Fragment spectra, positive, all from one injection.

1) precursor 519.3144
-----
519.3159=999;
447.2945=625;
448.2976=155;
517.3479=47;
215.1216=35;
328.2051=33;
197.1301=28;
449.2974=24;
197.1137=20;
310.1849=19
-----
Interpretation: Ion formula probably C24H48NaO10+. Another ion of the same compound would help confirm this. (p = 0.61). Retention time: 5.1 min.

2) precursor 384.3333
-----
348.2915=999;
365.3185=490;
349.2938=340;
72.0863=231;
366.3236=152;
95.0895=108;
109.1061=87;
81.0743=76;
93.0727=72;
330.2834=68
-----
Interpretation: Ion formula probably C22H43N2O3+. The selected precursor is its M+1 isotope peak. (p = 0.65). Retention time: 5.1 min.

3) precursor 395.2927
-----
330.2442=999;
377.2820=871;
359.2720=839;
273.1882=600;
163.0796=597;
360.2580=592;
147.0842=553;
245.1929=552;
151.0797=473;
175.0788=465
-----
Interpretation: The ion is C22H39N2O4+. This scan alone may not settle the call. Much of the strong signal is not assigned to this ion. Retention time: 5.0 min.

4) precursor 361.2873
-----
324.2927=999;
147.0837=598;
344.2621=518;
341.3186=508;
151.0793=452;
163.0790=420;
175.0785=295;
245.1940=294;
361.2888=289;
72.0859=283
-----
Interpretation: Ion formula probably C22H37N2O2+. This scan alone may not settle the call. Much of the strong signal is not assigned to this ion. Retention time: 5.1 min.

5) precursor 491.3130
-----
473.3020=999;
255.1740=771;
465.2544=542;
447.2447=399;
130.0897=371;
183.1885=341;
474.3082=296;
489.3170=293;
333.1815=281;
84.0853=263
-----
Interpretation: Ion formula probably C27H43N2O6+. This scan alone may not settle the call. Retention time: 5.1 min.

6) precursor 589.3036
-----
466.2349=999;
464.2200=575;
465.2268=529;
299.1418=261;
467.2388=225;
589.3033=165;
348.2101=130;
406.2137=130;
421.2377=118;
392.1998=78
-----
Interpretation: Ion C33H41N4O6+, likely [M+H]+ of C33H40N4O6; structure open. Likely class: Tetrapyrroles and derivatives. (p = 0.87). Retention time: 4.9 min.
Assigned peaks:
299.1418 C17H19N2O3+
348.2101 C22H26N3O+
406.2137 C24H28N3O3+ loss of C9H13NO3
464.2200 C26H30N3O5+ loss of C7H11NO
465.2268 C28H33O6+ loss of C5H8N4
466.2349 C26H32N3O5+ loss of C7H9NO
589.3033 C33H41N4O6+ precursor
Ranked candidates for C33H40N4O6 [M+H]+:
CC=C1C(=CC2=NC(=Cc3[nH]c(CC4NC(=O)C(CC)=C4C)c(C)c3CCC(=O)O)C(CCC(=O)O)=C2C)NC(=O)C1C (in silico), p=13%
other, p=87%

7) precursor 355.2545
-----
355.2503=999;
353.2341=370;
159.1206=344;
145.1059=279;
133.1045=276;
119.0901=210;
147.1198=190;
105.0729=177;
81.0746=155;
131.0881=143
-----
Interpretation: Formula: undetermined. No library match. Retention time: 4.9 min.

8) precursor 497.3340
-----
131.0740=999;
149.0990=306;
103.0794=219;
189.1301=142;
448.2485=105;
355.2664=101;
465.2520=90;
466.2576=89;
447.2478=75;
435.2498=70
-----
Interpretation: Ion formula probably C24H49O10+. Another ion of the same compound would help confirm this. Much of the strong signal is not assigned to this ion. Retention time: 5.2 min.

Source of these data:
Sample origin: Mus musculus
MS platform: impact
Treatment: Trypanosoma cruzi infection (CL+Luc)
Infection phase: post
Extract: 50% methanol
Method: LC-MS C18 positive ESI, maXis Impact
Health: Chagas disease (infected)
Material: feces
Latitude and longitude as deposited: 32.84 N, 117.26 W
Time: day 17 post-infection
Tags: Chagas, fecal, Trypanosoma cruzi
